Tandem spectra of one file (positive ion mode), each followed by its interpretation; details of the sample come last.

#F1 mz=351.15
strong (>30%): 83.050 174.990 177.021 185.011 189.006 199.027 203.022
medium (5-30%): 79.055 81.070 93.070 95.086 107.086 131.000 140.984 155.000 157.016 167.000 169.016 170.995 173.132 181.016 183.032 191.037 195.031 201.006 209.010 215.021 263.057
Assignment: Probably not a sample metabolite as such: nickel adduct ion, NiC15H33O3S+. Confidence 0.80. Elutes at 5.4 min.

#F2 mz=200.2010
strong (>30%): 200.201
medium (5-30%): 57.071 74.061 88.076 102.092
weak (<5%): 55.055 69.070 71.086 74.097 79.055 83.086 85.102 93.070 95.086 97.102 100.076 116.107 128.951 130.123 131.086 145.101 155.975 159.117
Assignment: Low-mass fragments fit 130.123 C7H16NO+, 116.107 C6H14NO+, 102.092 C5H12NO+, 100.076 C5H10NO+, 88.076 C4H10NO+, 83.086 C6H11+, 74.097 C4H12N+, 74.061 C3H8NO+, 71.086 C5H11+, 69.070 C5H9+. No formula scored well. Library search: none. Elutes at 5.4 min.

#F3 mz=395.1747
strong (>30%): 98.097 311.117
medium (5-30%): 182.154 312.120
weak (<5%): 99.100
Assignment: Low-mass fragments fit 98.097 C6H12N+. No formula scored well. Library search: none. Elutes at 5.4 min.

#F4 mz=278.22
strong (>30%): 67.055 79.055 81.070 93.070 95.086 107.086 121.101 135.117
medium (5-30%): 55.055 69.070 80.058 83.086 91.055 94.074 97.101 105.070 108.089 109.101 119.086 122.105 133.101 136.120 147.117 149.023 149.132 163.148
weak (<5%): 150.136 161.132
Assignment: Ion formula probably C18H29O2+. Likely class: Fatty Acyls. The selected precursor is its M+1 isotope peak. Confidence 0.90. Elutes at 5.4 min.

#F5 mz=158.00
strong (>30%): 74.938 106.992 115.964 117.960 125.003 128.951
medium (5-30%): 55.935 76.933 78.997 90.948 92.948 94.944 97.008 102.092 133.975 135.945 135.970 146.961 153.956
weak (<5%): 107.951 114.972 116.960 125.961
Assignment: Likely inorganic or metal-containing ion. A better scan would help confirm this. Confidence 0.78. Elutes at 5.5 min.

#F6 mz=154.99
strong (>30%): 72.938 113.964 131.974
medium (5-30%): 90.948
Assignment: Likely inorganic or metal-containing ion. Confidence 0.80. Elutes at 5.5 min.

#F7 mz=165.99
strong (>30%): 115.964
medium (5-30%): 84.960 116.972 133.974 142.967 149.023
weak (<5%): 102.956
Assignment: Likely inorganic or metal-containing ion. Confidence 0.80. Elutes at 5.5 min.

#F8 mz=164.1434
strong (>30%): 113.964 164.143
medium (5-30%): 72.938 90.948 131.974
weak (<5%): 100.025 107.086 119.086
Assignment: Likely inorganic or metal-containing ion. Confidence 0.80. Elutes at 5.5 min.

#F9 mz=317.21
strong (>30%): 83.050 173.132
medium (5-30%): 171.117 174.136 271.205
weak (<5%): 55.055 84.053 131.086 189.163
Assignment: Low-mass fragments fit 173.132 C13H17+, 171.117 C13H15+, 83.050 C5H7O+. No formula scored well. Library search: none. Elutes at 5.5 min.

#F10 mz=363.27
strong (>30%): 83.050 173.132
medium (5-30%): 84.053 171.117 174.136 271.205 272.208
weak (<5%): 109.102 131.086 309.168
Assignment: Low-mass fragments fit 173.132 C13H17+, 83.050 C5H7O+. No formula scored well. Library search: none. Elutes at 5.5 min.

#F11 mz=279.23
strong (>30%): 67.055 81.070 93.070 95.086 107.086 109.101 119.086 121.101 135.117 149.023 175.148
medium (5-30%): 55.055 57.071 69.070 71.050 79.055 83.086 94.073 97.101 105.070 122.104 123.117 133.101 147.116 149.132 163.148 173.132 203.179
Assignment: Low-mass fragments fit 163.148 C12H19+, 149.132 C11H17+, 123.117 C9H15+, 119.086 C9H11+, 107.086 C8H11+, 105.070 C8H9+, 97.101 C7H13+, 83.086 C6H11+, 79.055 C6H7+, 71.050 C4H7O+, 69.070 C5H9+, 67.055 C5H7+, 57.071 C4H9+, 55.055 C4H7+. No formula scored well. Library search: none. Elutes at 5.5 min.

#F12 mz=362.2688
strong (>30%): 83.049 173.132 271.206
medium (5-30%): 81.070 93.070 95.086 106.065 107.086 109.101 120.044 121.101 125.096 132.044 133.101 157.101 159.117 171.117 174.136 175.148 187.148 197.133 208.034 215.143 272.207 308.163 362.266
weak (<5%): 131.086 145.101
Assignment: Low-mass fragments fit 173.132 C13H17+, 171.117 C13H15+, 159.117 C12H15+, 125.096 C8H13O+, 109.101 C8H13+, 107.086 C8H11+, 106.065 C7H8N+, 95.086 C7H11+, 93.070 C7H9+, 83.049 C5H7O+, 81.070 C6H9+. No formula scored well. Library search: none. Elutes at 5.6 min.

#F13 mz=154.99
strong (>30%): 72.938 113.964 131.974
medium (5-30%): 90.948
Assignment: Likely inorganic or metal-containing ion. Confidence 0.80. Elutes at 5.6 min.

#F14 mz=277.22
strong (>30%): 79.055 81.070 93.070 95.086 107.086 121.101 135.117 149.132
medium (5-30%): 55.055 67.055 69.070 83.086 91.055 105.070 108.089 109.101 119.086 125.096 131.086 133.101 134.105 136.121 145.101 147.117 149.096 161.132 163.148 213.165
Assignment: Low-mass fragments fit 69.070 C5H9+, 67.055 C5H7+, 55.055 C4H7+. No formula scored well. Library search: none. Elutes at 5.6 min.

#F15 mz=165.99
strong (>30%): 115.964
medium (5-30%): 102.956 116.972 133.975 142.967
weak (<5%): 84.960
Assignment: Likely inorganic or metal-containing ion. Confidence 0.80. Elutes at 5.6 min.

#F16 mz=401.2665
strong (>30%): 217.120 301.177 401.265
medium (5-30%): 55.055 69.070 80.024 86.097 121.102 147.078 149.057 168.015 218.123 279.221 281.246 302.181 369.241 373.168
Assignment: Low-mass fragments fit 86.097 C5H12N+, 69.070 C5H9+, 55.055 C4H7+. No formula scored well. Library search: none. Elutes at 5.6 min.

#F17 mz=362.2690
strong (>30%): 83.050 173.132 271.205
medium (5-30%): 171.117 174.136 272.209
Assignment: Low-mass fragments fit 173.132 C13H17+, 171.117 C13H15+, 83.050 C5H7O+. No formula scored well. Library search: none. Elutes at 5.6 min.

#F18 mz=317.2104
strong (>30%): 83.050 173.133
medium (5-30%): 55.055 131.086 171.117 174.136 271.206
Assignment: Low-mass fragments fit 173.133 C13H17+, 171.117 C13H15+, 131.086 C10H11+, 83.050 C5H7O+. No formula scored well. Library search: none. Elutes at 5.6 min.

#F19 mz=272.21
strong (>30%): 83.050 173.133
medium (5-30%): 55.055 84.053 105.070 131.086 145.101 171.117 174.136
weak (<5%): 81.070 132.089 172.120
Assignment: Ion formula probably C19H27O+. The selected precursor is its M+1 isotope peak. Confidence 0.51. Elutes at 5.6 min.

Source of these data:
Source: Euphorbiaceae
Acquired on: Q-Exactive Plus
Preparation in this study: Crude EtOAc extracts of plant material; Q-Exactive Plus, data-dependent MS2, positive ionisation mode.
Extract: ethyl acetate
Method: Q-Exactive Plus, ddMS2, positive mode
Setting: New Caledonia
Material: plant crude extract
Data set: New Caledonian Euphorbiaceae part1
